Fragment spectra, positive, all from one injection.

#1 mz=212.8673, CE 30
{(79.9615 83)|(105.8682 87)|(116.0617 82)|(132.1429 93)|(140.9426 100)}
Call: Reads as inorganic or metal-containing ion. Confidence 0.65. The spectrum may be mixed. Retention time: 763 s.

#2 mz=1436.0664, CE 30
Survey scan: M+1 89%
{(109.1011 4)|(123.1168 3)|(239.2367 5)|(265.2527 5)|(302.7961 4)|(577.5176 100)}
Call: Ion formula C78H153N2O16P2+; adduct and structure open. Another ion of the same compound would help confirm this. Much of the strong signal is not assigned to this ion. Retention time: 766 s.

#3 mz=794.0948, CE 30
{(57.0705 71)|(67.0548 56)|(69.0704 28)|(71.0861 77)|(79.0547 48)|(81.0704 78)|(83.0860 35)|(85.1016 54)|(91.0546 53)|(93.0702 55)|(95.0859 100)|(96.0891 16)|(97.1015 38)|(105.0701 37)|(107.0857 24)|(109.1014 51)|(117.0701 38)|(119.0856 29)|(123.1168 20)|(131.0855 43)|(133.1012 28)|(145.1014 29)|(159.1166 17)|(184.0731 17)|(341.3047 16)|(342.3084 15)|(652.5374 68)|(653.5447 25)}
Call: Unknown. The spectrum may be mixed. Retention time: 762 s.

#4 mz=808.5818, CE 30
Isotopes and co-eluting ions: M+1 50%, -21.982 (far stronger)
{(81.0703 3)|(83.0859 3)|(86.0968 26) C5H12N+|(95.0859 3)|(109.1013 3)|(121.1012 2)|(135.1167 3)|(146.9815 100) C2H5NaO4P+|(184.0731 23)|(265.2523 4)|(302.7986 5)|(467.2538 5) C23H41NaO6P+|(603.5336 19) C37H72NaO4+|(625.5158 25)|(718.9934 2)}
Call: C44H84NNaO8P+; most likely C44H84NO8P as [M+Na]+. No structure assigned. Class: Glycerophospholipids. Confidence 0.70. Retention time: 765 s.

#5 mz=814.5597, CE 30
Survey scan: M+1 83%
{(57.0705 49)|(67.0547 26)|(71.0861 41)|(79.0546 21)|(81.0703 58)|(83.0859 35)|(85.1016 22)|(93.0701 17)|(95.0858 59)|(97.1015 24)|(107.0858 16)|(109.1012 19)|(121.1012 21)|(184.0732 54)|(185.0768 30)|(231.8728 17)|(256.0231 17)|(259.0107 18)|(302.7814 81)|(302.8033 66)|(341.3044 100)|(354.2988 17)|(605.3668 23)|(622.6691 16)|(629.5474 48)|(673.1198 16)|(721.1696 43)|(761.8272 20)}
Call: No confident match or formula. Retention time: 767 s.

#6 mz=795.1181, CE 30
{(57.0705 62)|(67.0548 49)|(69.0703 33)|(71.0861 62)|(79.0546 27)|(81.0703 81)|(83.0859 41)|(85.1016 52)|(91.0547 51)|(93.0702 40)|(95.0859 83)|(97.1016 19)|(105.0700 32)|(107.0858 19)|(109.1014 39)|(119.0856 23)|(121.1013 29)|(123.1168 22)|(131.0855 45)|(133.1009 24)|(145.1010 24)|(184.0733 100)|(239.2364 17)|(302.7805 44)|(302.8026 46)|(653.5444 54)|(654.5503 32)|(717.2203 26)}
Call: No annotation. The spectrum may be mixed. Retention time: 762 s.

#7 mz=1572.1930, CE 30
{(124.9998 3)|(184.0731 100) C5H15NO4P+}
Call: A weak lead: PC 36:2, C44H84NO8P, [2M+H]+. Another ion of the same compound would help confirm this. Confidence 0.62. Retention time: 767 s.

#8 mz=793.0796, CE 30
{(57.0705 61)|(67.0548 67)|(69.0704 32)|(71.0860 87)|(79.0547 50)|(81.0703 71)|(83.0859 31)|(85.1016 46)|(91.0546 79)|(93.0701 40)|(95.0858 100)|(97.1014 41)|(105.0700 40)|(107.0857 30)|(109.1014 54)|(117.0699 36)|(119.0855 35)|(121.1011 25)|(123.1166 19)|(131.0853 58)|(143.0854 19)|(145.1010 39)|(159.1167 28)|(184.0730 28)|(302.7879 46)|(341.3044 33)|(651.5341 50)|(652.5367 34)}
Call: Not annotated. Retention time: 765 s.

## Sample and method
Instrument: Thermo Q Exactive HF-X Orbitrap
Sample metadata: method: data-dependent MS2, positive mode; run type: pooled QC; chromatography: Reversed phase; Thermo Accucore C30 (150 x 2.1mm,2.6um); material: Hep3B Cells
Title: Hep3B PNPLA3 wild type and PNPLA3(I148M) lipidomics
